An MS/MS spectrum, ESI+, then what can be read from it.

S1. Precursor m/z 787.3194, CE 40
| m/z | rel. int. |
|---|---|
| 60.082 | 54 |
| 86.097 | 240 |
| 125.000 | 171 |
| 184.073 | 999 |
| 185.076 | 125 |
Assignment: Small ions: 86.097 C5H12N+, 60.082 C3H10N+. No formula scored well. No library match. The spectrum may be mixed. Elutes at 9.5 min.

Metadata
Organism or sample type: Mus musculus
Instrument: Thermo Q Exactive Plus Orbitrap
Method: positive ion mode, reversed phase C18
Treatment: transverse aortic constriction
Genotype: Fgf21 floxed control (wild type)
Time: 2 weeks post-surgery
Material: heart
This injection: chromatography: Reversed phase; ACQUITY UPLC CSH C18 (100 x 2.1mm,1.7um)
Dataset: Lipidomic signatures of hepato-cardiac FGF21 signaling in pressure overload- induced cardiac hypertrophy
